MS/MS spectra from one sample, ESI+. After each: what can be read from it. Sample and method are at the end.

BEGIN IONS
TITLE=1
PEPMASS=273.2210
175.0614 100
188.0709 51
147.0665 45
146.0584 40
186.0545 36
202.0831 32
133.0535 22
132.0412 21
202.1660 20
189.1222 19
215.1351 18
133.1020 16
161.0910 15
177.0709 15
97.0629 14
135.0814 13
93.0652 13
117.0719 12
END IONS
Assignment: Fragments with one fitting formula: 135.0814 C9H11O+, 133.1020 C10H13+. Eluted at 8.6 min.

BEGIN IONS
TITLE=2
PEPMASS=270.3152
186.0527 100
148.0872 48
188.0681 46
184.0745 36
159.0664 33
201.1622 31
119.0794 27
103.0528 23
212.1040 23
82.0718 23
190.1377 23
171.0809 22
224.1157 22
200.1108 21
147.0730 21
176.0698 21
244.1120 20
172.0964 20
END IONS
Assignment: No confident match or formula. Eluted at 8.6 min.

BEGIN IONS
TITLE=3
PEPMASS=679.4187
379.2819 100
679.4169 90 precursor
321.2397 84
322.2430 23
319.2613 18
375.2843 17 C22H40NaO3+
327.1991 13 C14H31O8+
357.2911 11
325.2184 11
324.2179 11
377.3007 11 C22H42NaO3+
429.2225 11 C23H34NaO6+
351.2533 10 C21H35O4+
326.2188 9
193.0542 9
237.0424 9
380.2841 9
269.1171 8 C17H17O3+
END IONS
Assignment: Likely CC(C)(C)c1cc(CCC(=O)OCC(CO)(CO)COC(=O)CCc2cc(C(C)(C)C)c(O)c(C(C)(C)C)c2)cc(C(C)(C)C)c1O (C39H60O8, [M+Na]+). Another ion of the same compound would help confirm this. (p = 0.71). Eluted at 8.7 min.

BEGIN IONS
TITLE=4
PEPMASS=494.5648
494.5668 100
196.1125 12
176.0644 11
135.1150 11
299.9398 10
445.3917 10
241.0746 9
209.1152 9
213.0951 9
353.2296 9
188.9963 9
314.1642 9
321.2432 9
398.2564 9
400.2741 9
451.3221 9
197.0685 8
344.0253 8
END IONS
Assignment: Ion formula probably C34H72N+. Eluted at 8.8 min.

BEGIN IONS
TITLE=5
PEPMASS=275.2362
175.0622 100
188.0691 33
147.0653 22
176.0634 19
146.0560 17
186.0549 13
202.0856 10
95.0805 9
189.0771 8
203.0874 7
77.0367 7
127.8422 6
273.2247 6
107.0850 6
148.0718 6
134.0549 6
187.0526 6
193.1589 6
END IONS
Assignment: Ion formula probably C19H31O+. This scan alone may not settle the call. Some main peaks are unassigned, so the spectrum may be mixed. Eluted at 8.9 min.

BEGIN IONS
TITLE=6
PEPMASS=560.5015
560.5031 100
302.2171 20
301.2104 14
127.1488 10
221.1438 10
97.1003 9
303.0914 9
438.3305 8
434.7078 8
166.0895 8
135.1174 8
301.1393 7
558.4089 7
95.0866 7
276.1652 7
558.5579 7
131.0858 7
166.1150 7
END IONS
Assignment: Composition C34H67NNaO3+; not identified further. Another ion of the same compound would help confirm this. Eluted at 9.1 min.

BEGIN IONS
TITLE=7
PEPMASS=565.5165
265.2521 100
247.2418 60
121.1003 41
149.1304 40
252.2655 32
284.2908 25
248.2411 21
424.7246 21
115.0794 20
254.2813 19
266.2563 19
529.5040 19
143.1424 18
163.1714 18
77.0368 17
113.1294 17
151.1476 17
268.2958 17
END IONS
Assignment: Ion formula probably C36H69O4+. Some main peaks are unassigned, so the spectrum may be mixed. Eluted at 9.2 min.

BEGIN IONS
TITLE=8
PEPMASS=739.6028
381.2974 100
184.0699 26
382.3004 17
164.0050 16
120.9623 13
599.5042 11
600.5016 9
617.5248 6
185.0758 5
697.4844 5
415.3001 4 C21H44NaO6+
597.4832 4
321.1927 4 C15H29O7+
365.2623 4
362.3051 4
405.2880 4
698.4787 4
380.1705 4
END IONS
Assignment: Ion formula probably C42H84NaO8+. This scan alone may not settle the call. (p = 0.62). Eluted at 9.4 min.

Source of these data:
Organism or sample type: Pseudomonas aeruginosa
Mass spectrometer: maXis
Study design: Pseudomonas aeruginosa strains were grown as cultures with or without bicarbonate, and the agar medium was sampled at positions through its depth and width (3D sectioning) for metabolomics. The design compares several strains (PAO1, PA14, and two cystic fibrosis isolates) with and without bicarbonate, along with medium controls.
Strain: PA14
Treatment: no bicarbonate (control)
Project: Bicarbonate and Pseudomonas 3D
